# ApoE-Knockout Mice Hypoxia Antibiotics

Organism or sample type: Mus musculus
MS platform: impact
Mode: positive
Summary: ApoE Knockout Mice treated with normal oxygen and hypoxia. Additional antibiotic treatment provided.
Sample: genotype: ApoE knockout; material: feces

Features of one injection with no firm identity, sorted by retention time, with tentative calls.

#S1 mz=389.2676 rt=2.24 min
{133.1014,319(C10H13+) 145.1008,655(C11H13+) 147.1172,292(C11H15+) 157.1002,336 187.1487,332(C14H19+) 197.1329,471(C15H17+) 211.1484,407(C16H19+) 335.2353,394 353.2458,999 371.2584,467(C24H35O3+)}
Annotation: Ion formula C24H37O4+; adduct and structure open.

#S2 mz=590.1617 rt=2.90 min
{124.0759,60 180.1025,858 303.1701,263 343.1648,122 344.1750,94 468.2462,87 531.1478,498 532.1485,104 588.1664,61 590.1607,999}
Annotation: Tentative formulas, best first: C26H28N3O13+ (79% of fragment height).

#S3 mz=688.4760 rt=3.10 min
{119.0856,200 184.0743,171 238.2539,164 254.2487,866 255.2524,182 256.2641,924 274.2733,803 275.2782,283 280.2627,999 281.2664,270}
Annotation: By mass alone: 119.0856 C9H11+.

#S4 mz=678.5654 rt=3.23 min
{238.2532,84(C16H32N+) 268.2639,999(C17H34NO+) 269.2674,177 270.2787,148(C17H36NO+) 286.2736,77(C17H36NO2+) 288.2900,205(C17H38NO2+)}
Annotation: A weak lead: HexCer 35:1;O2, C41H79NO8, [M+H-2H2O]+.

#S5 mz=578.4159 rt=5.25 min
{104.1073,130(C5H14NO+) 124.9994,63(C2H6O4P+) 149.1038,45 164.9233,84 184.0732,999(C5H15NO4P+) 185.0746,68 259.1089,62(C12H20O4P+) 395.3346,44 560.3993,83 578.4147,113(C30H61NO7P+ precursor)}
Annotation: Probably LPC 22:1, C30H60NO7P, as [M+H]+.

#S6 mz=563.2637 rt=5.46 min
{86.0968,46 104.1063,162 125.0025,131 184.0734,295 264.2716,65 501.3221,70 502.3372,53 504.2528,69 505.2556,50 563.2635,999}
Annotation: By mass alone: 104.1063 C5H14NO+, 86.0968 C5H12N+.

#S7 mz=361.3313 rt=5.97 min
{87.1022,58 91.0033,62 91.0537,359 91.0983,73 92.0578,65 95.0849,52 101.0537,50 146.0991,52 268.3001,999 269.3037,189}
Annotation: By mass alone: 91.0537 C7H7+. Tentative formulas, best first: C22H41N4+ (56% of fragment height).

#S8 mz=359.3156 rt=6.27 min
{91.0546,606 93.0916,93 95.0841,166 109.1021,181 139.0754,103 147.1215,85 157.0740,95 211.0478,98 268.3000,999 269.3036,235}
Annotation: Ion formula C21H43O4+; adduct and structure open. This scan alone may not settle the call.

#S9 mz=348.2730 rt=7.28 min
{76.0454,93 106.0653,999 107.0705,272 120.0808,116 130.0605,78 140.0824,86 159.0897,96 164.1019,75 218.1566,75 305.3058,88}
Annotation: By mass alone: 120.0808 C8H10N+, 106.0653 C7H8N+. Tentative formulas, best first: C18H38NO5+ (53% of fragment height).

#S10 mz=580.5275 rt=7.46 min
{250.2558,41 252.2334,42(C16H30NO+) 252.2719,181 253.2745,97 264.2686,999(C18H34N+) 265.2725,259 282.2800,132(C18H36NO+) 368.3390,63 545.5315,46}
Annotation: C36H70NO4+; most likely C36H69NO4 as [M+H]+. No structure assigned.
